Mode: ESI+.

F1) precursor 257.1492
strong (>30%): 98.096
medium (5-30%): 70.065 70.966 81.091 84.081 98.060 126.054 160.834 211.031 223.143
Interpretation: Ion C12H21N2O4+, likely [M+H]+ of C12H20N2O4; structure open. Class: Carboxylic acids and derivatives. (p = 0.74). Retention 16.1 min. Collision energy 50.
Peak formulas, by exact mass: 98.096 C6H12N+; 98.060 C5H8NO+; 84.081 C5H10N+; 70.065 C4H8N+
Possible structures for C12H20N2O4 [M+H]+ (probability): CCC(C)C(NC(=O)CN1CCCC1=O)C(=O)O: 10%; CC(C)CC(NC(=O)C1CCCN1C=O)C(=O)O (in silico): 6%; CCC(C)C(NC(=O)C1CCCN1C=O)C(=O)O (in silico): 5%; CC(C)CC(NC(=O)CN1CCCC1=O)C(=O)O: 3%; none of these: 76%

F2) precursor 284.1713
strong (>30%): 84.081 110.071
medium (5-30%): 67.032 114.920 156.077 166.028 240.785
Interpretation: [M+H]+ of C12H21N5O3; a weak lead is lysylhistidine, NCCCCC(N)C(=O)NC(Cc1cnc[nH]1)C(=O)O or something close to it. Class: Carboxylic acids and derivatives. (p = 0.70). Retention 16.1 min. Collision energy 50.
Peak formulas, by exact mass: 156.077 C6H10N3O2+; 110.071 C5H8N3+; 84.081 C5H10N+
Possible structures for C12H21N5O3 [M+H]+ (probability): lysylhistidine, NCCCCC(N)C(=O)NC(Cc1cnc[nH]1)C(=O)O: 70%; none of these: 30%

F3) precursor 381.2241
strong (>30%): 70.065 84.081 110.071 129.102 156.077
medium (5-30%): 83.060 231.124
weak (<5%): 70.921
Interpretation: [M+H]+ of C17H28N6O4; a weak lead is NCCCCC(NC(=O)C1CCCN1)C(=O)NC(Cc1cnc[nH]1)C(=O)O or something close to it. Class: Polypeptides. (p = 0.67). Retention 16.1 min. Collision energy 50.
Peak formulas, by exact mass: 231.124 C12H15N4O+; 156.077 C6H10N3O2+; 129.102 C6H13N2O+; 110.071 C5H8N3+; 84.081 C5H10N+; 83.060 C4H7N2+; 70.065 C4H8N+
Possible structures for C17H28N6O4 [M+H]+ (probability): NCCCCC(NC(=O)C1CCCN1)C(=O)NC(Cc1cnc[nH]1)C(=O)O: 67%; none of these: 33%

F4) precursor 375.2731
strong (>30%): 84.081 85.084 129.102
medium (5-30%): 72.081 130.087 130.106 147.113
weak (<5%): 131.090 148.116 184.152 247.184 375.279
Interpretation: By mass alone: 147.113 C6H15N2O2+, 129.102 C6H13N2O+, 84.081 C5H10N+, 72.081 C4H10N+. Commonly read as 84.081 (lysine or pipecolate immonium), though other structures fit. The spectrum may be mixed. Retention 16.1 min. Collision energy 50.

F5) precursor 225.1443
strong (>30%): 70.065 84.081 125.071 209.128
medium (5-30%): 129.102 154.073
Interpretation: Unknown. Retention 16.1 min. Collision energy 50.

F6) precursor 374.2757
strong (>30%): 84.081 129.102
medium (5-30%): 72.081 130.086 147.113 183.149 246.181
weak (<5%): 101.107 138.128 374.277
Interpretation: [M+H]+ of C17H35N5O4; a weak lead is lysylvalyllysine, CC(C)C(NC(=O)C(N)CCCCN)C(=O)NC(CCCCN)C(=O)O or something close to it. Class: Polypeptides. (p = 0.52). Retention 16.1 min. Collision energy 50.
Peak formulas, by exact mass: 374.277 precursor; 246.181 C11H24N3O3+; 183.149 C10H19N2O+; 147.113 C6H15N2O2+; 130.086 C6H12NO2+; 129.102 C6H13N2O+; 84.081 C5H10N+; 72.081 C4H10N+
Possible structures for C17H35N5O4 [M+H]+ (probability): lysylvalyllysine, CC(C)C(NC(=O)C(N)CCCCN)C(=O)NC(CCCCN)C(=O)O: 52%; none of these: 48%

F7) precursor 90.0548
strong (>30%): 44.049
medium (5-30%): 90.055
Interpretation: [M+H]+ of C3H7NO2; best candidate, uncertain: Alanine, CC(N)C(=O)O. Class: Carboxylic acids and derivatives. (p = 0.51). Retention 16.1 min. Collision energy 50.
Peak formulas, by exact mass: 90.055 precursor; 44.049 C2H6N+ (CH2O2 lost)
Possible structures for C3H7NO2 [M+H]+ (probability): Alanine, CC(N)C(=O)O: 51%; Sarcosine, CNCC(=O)O: 13%; none of these: 36%

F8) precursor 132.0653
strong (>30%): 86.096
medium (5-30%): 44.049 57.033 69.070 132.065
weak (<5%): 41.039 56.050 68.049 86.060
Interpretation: The ion is C5H10NO3+. Some main peaks are unassigned, so the spectrum may be mixed. The spectrum may be mixed. Retention 16.1 min. Collision energy 50.

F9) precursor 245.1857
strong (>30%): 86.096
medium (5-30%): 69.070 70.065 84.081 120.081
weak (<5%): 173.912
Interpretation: [M+H]+ of C12H24N2O3; a weak lead is H-Leu-Ile-OH, CCC(C)C(NC(=O)C(N)CC(C)C)C(=O)O or something close to it. Class: Carboxylic acids and derivatives. (p = 0.57). Retention 16.1 min. Collision energy 50.
Peak formulas, by exact mass: 120.081 C8H10N+; 86.096 C5H12N+; 84.081 C5H10N+; 70.065 C4H8N+; 69.070 C5H9+

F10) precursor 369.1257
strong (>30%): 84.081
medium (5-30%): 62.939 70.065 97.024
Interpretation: Ion C12H25N4O5S2+, likely [M+H]+ of C12H24N4O5S2; structure open. This scan alone may not settle the call. (p = 0.77). Retention 16.1 min. Collision energy 50.
Peak formulas, by exact mass: 84.081 C5H10N+; 70.065 C4H8N+
Possible structures for C12H24N4O5S2 [M+H]+ (probability): NCCCCC(N)C(=O)NC(CSSCC(N)C(=O)O)C(=O)O (in silico): 17%; none of these: 83%

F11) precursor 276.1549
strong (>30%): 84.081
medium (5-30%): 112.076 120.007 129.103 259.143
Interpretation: Best ion formula, uncertain: C11H22N3O5+. Class: Carboxylic acids and derivatives. (p = 0.84). Retention 16.1 min. Collision energy 50.
Peak formulas, by exact mass: 129.103 C6H13N2O+; 112.076 C6H10NO+; 84.081 C5H10N+

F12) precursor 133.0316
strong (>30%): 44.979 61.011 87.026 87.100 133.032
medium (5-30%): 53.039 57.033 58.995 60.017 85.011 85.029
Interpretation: Ion C5H9O2S+, likely [M+H]+ of C5H8O2S; structure open. (p = 0.73) The spectrum may be mixed. Retention 16.1 min. Collision energy 50.
Peak formulas, by exact mass: 133.032 precursor; 87.026 C4H7S+ (CH2O2 lost); 85.029 C4H5O2+ (CH4S lost); 85.011 C4H5S+ (CH4O2 lost); 61.011 C2H5S+ (C3H4O2 lost); 58.995 C2H3S+ (C3H6O2 lost); 57.033 C3H5O+ (C2H4OS lost); 53.039 C4H5+ (CH4O2S lost); 44.979 CHS+ (C4H8O2 lost)
Possible structures for C5H8O2S [M+H]+ (probability): 3-methylsulfanyloxolan-2-one, CSC1CCOC1=O: 19%; none of these: 81%

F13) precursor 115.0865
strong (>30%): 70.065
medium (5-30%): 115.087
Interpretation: Ion C5H11N2O+, likely [M+H]+ of C5H10N2O; structure open. Class: Carboxylic acids and derivatives. (p = 0.84). Retention 16.1 min. Collision energy 50.
Peak formulas, by exact mass: 115.087 precursor; 70.065 C4H8N+ (CH3NO lost)
Possible structures for C5H10N2O [M+H]+ (probability): prolinamide, NC(=O)C1CCCN1: 30%; none of these: 70%

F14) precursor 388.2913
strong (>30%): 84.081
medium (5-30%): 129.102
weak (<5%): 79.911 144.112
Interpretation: Best ion formula, uncertain: C18H38N5O4+. (p = 0.51). Retention 16.1 min. Collision energy 50.
Peak formulas, by exact mass: 129.102 C6H13N2O+; 84.081 C5H10N+
Possible structures for C18H37N5O4 [M+H]+ (probability): lysylisoleucyllysine, CCC(C)C(NC(=O)C(N)CCCCN)C(=O)NC(CCCCN)C(=O)O: 15%; none of these: 85%

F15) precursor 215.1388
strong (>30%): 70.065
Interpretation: [M+H]+ of C10H18N2O3; probably H-Pro-Val-OH, CC(C)C(NC(=O)C1CCCN1)C(=O)O or a near isomer. Class: Carboxylic acids and derivatives. (p = 0.78). Retention 16.1 min. Collision energy 50.
Peak formulas, by exact mass: 70.065 C4H8N+
Possible structures for C10H18N2O3 [M+H]+ (probability): H-Pro-Val-OH, CC(C)C(NC(=O)C1CCCN1)C(=O)O: 78%; none of these: 22%

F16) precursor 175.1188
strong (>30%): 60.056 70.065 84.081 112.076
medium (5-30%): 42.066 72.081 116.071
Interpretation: [M+H]+ of C6H14N4O2, probably Arginine, NC(N)=NCCCC(N)C(=O)O. Class: Carboxylic acids and derivatives. (p = 0.79). Retention 16.1 min. Collision energy 50.
Peak formulas, by exact mass: 116.071 C5H10NO2+ (CH5N3 lost); 84.081 C5H10N+ (CH5N3O2 lost); 72.081 C4H10N+; 70.065 C4H8N+
Possible structures for C6H14N4O2 [M+H]+ (probability): Arginine, NC(N)=NCCCC(N)C(=O)O: 79%; none of these: 21%

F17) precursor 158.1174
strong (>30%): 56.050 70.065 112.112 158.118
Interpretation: Ion C8H16NO2+, likely [M+H]+ of C8H15NO2; structure open. Class: Carboxylic acids and derivatives. (p = 0.88). Retention 16.1 min. Collision energy 50.
Peak formulas, by exact mass: 158.118 precursor; 112.112 C7H14N+ (CH2O2 lost); 70.065 C4H8N+ (C4H8O2 lost); 56.050 C3H6N+

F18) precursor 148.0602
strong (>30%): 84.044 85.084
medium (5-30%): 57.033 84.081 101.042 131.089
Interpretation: The ion is C5H10NO4+. Some main peaks are unassigned, so the spectrum may be mixed. The spectrum may be mixed. Retention 16.1 min. Collision energy 50.

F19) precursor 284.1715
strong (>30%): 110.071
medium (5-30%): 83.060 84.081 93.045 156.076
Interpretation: [M+H]+ of C12H21N5O3; a weak lead is Histidinyl-Lysine, NCCCCC(NC(=O)C(N)Cc1c[nH]cn1)C(=O)O or something close to it. Class: Carboxylic acids and derivatives. (p = 0.51). Retention 16.1 min. Collision energy 50.
Peak formulas, by exact mass: 156.076 C6H10N3O2+; 110.071 C5H8N3+; 93.045 C5H5N2+; 84.081 C5H10N+; 83.060 C4H7N2+
Possible structures for C12H21N5O3 [M+H]+ (probability): Histidinyl-Lysine, NCCCCC(NC(=O)C(N)Cc1c[nH]cn1)C(=O)O: 33%; lysylhistidine, NCCCCC(N)C(=O)NC(Cc1cnc[nH]1)C(=O)O: 14%; none of these: 53%

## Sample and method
Source: Escherichia coli
Acquired on: Thermo Orbitrap Exploris 240
Strain: clinical isolate
Material: culture supernatant
Time: 2 h
Dose: 4x MIC
Dataset: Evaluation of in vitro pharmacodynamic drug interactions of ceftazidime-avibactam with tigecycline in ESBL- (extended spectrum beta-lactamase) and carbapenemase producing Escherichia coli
